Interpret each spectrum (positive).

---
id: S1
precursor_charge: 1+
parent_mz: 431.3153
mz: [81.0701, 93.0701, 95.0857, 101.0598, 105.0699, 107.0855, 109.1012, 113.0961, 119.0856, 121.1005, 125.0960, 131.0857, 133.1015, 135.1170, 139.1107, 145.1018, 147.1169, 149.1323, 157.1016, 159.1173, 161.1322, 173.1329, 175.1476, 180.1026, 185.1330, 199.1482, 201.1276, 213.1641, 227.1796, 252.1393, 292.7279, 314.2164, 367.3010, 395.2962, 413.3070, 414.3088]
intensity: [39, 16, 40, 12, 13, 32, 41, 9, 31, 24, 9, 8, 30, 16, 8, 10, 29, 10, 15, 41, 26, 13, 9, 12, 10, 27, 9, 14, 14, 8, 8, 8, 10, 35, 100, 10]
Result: [M+H-2H2O]+ of C27H46O6; probably CC(CCCC(CO)C(=O)O)C1CCC2C3C(O)CC4CC(O)CCC4(C)C3CC(O)C12C or a near isomer. Likely class: Steroids and steroid derivatives. It comes off at 4.5 min.
Chance of each structure for C27H46O6 [M+H-2H2O]+: CC(CCCC(CO)C(=O)O)C1CCC2C3C(O)CC4CC(O)CCC4(C)C3CC(O)C12C: 31%; CC(CCC(O)C(C)C(=O)O)C1CCC2C3C(O)CC4CC(O)CCC4(C)C3CC(O)C12C: 7%; CC(CC(O)CC(C)C1CCC2C3C(O)CC4CC(O)CCC4(C)C3CC(O)C12C)C(=O)O: 4%; other: 58%
Peak assignments: 81.0701: C6H9+; 93.0701: C7H9+; 95.0857: C7H11+; 101.0598: C5H9O2+; 105.0699: C8H9+; 107.0855: C8H11+; 109.1012: C8H13+; 113.0961: C7H13O+; 119.0856: C9H11+; 121.1005: C9H13+; 125.0960: C8H13O+; 131.0857: C10H11+; 133.1015: C10H13+; 135.1170: C10H15+; 145.1018: C11H13+; 147.1169: C11H15+; 149.1323: C11H17+; 157.1016: C12H13+; 159.1173: C12H15+; 161.1322: C12H17+; 173.1329: C13H17+; 175.1476: C13H19+; 185.1330: C14H17+; 199.1482: C15H19+; 201.1276: C14H17O+; 213.1641: C16H21+; 227.1796: C17H23+; 367.3010: C26H39O+ (loss of CH2O2 + H2O); 395.2962: C27H39O2+ (loss of 2 H2O); 413.3070: C27H41O3+ (loss of H2O)

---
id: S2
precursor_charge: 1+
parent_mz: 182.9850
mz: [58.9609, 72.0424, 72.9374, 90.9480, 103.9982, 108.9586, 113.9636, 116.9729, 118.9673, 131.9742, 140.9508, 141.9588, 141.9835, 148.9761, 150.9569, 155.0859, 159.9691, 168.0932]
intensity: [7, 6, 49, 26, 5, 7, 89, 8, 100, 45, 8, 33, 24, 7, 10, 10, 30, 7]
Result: Reads as inorganic or metal-containing ion. It comes off at 4.5 min.

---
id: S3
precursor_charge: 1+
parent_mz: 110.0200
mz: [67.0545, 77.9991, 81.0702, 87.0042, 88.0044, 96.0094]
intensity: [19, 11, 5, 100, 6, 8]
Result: Formula: undetermined. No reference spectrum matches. It comes off at 4.5 min.

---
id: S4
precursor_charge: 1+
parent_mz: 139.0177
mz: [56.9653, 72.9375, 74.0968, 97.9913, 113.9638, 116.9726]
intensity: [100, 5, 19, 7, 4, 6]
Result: Reads as inorganic or metal-containing ion. It comes off at 4.5 min.

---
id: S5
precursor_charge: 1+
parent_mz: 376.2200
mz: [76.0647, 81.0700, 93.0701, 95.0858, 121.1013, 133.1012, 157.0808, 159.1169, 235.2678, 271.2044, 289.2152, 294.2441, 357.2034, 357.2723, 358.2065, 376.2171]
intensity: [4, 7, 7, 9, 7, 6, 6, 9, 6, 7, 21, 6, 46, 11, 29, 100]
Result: By mass alone: 159.1169 C12H15+, 133.1012 C10H13+, 121.1013 C9H13+, 95.0858 C7H11+, 93.0701 C7H9+, 81.0700 C6H9+. Formula: undetermined. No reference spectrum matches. It comes off at 4.5 min.

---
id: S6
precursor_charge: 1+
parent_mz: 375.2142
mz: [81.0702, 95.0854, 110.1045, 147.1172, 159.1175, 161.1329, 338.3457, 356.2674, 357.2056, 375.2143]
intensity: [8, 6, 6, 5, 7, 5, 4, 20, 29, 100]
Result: Likely formula C20H32O5 ([M+Na]+, ion C20H32NaO5+). It comes off at 4.5 min.

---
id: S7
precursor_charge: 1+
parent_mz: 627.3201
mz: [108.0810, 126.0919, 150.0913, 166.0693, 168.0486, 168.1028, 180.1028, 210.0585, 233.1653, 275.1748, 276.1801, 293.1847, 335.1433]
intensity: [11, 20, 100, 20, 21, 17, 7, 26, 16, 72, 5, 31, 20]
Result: Likely formula C33H46N4O6S ([M+H]+, ion C33H47N4O6S+). It comes off at 4.6 min.
Peak assignments: 108.0810: C7H10N+; 126.0919: C7H12NO+; 150.0913: C9H12NO+; 166.0693: C9H12NS+; 168.0486: C8H10NOS+; 168.1028: C9H14NO2+; 180.1028: C10H14NO2+; 210.0585: C10H12NO2S+; 233.1653: C14H21N2O+; 275.1748: C16H23N2O2+

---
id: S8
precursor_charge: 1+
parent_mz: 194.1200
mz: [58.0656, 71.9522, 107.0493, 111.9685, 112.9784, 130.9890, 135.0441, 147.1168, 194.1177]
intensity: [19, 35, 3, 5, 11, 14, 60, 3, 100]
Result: Likely formula C11H15NO2 ([M+H]+, ion C11H16NO2+). It comes off at 4.6 min.
Peak assignments: 58.0656: C3H8N+; 107.0493: C7H7O+ (loss of C4H9NO); 135.0441: C8H7O2+ (loss of C3H9N); 194.1177: C11H16NO2+ (precursor)

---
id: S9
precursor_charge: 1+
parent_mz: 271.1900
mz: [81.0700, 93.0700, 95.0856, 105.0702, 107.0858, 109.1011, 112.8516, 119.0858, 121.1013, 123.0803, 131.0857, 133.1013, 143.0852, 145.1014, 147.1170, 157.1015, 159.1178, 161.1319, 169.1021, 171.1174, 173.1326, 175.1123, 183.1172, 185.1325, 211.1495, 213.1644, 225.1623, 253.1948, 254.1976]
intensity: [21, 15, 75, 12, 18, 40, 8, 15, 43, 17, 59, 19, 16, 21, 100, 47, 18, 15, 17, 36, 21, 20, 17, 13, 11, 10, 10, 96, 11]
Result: By mass alone: 123.0803 C8H11O+, 121.1013 C9H13+, 109.1011 C8H13+, 107.0858 C8H11+, 95.0856 C7H11+, 93.0700 C7H9+, 81.0700 C6H9+. Formula: undetermined. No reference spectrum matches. It comes off at 4.7 min.

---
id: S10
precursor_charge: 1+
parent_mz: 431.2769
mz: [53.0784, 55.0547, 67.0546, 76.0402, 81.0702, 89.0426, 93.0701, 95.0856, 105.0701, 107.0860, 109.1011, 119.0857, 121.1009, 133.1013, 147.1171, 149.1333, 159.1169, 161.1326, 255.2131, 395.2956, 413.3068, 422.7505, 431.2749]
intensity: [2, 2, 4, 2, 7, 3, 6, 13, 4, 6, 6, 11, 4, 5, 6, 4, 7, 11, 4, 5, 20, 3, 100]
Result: Likely formula C24H40O5 ([M+Na]+, ion C24H40NaO5+). Likely class: Steroids and steroid derivatives. A better scan would help confirm this. It comes off at 4.7 min.
Chance of each structure for C24H40O5 [M+Na]+: cholic acid, CC(CCC(=O)O)C1CCC2C3C(O)CC4CC(O)CCC4(C)C3CC(O)C12C: 18%; CC(C(=O)OCCO)C1CCC2C3C(O)CC4CC(O)CCC4(C)C3CCC12C: 4%; 3alpha,11beta,12beta-Trihydroxy-5beta-cholan-24-oic Acid, CC(CCC(=O)O)C1CCC2C3CCC4CC(O)CCC4(C)C3C(O)C(O)C12C: 3%; 6a,12a-Dihydroxylithocholic acid, CC(CCC(=O)O)C1CCC2C3CC(O)C4CC(O)CCC4(C)C3CC(O)C12C: 3%; 1,3,12-Trihydroxycholan-24-oic acid, CC(CCC(=O)O)C1CCC2C3CCC4CC(O)CC(O)C4(C)C3CC(O)C12C: 3%; other: 69%
Peak assignments: 55.0547: C4H7+; 67.0546: C5H7+; 81.0702: C6H9+; 93.0701: C7H9+; 95.0856: C7H11+; 105.0701: C8H9+; 107.0860: C8H11+; 109.1011: C8H13+; 119.0857: C9H11+; 121.1009: C9H13+; 133.1013: C10H13+; 147.1171: C11H15+; 149.1333: C11H17+; 159.1169: C12H15+; 161.1326: C12H17+; 431.2749: C24H40NaO5+ (precursor)

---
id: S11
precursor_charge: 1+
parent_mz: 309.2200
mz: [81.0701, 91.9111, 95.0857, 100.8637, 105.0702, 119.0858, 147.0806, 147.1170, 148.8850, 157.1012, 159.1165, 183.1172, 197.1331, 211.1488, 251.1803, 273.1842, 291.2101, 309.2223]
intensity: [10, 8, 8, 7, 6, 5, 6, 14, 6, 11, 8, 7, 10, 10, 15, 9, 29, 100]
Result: Ion formula probably C22H29O+. May be an in-source fragment. It comes off at 4.7 min.
Peak assignments: 81.0701: C6H9+; 95.0857: C7H11+; 105.0702: C8H9+; 119.0858: C9H11+; 147.0806: C10H11O+; 147.1170: C11H15+; 157.1012: C12H13+; 159.1165: C12H15+; 183.1172: C14H15+; 197.1331: C15H17+; 211.1488: C16H19+ (loss of C6H10O); 251.1803: C19H23+ (loss of C3H6O); 291.2101: C22H27+ (loss of H2O); 309.2223: C22H29O+ (precursor)

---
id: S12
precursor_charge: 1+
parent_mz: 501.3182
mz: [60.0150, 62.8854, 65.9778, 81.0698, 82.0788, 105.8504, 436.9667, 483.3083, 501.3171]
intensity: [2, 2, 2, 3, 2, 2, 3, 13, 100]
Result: Ion formula probably C28H46NaO6+. It comes off at 4.7 min.
Peak assignments: 81.0698: C6H9+; 483.3083: C28H44NaO5+ (loss of H2O); 501.3171: C28H46NaO6+ (precursor)

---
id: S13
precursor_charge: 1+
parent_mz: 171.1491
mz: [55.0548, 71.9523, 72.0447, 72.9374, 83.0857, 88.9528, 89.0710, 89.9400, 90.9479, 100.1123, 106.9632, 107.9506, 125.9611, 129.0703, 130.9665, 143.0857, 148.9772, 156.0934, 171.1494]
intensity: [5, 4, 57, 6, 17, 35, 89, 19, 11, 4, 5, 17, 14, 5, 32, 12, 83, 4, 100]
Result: Ion formula C9H19N2O+; adduct and structure open. It comes off at 4.7 min.

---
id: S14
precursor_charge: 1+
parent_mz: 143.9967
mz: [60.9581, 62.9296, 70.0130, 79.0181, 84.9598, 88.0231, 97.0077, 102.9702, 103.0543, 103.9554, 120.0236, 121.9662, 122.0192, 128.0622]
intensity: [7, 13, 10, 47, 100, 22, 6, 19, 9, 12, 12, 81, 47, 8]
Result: Reads as inorganic or metal-containing ion. A better scan would help confirm this. It comes off at 4.7 min.

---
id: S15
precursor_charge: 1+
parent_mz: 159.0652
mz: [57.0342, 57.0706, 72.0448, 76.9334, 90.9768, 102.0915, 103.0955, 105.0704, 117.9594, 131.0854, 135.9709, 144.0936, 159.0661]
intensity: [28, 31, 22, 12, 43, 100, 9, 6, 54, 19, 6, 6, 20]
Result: Ion formula probably C7H11O4+. This spectrum alone may not be enough to confirm it. It comes off at 4.8 min.

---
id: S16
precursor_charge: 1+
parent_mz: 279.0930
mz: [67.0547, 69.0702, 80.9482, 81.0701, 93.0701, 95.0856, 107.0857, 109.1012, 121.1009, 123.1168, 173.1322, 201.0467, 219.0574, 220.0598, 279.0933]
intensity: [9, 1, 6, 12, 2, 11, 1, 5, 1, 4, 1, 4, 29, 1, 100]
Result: Ion formula C18H16OP+; adduct and structure open. It comes off at 4.8 min.

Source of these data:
Organism or sample type: Rattus norvegicus
MS platform: Q Exactive
Preparation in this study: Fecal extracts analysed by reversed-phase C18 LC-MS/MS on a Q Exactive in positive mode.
Material: feces
Setting: chronic disruption of rhythms
Treatment: control diet
Study: ONR Primary - Rat - fecal
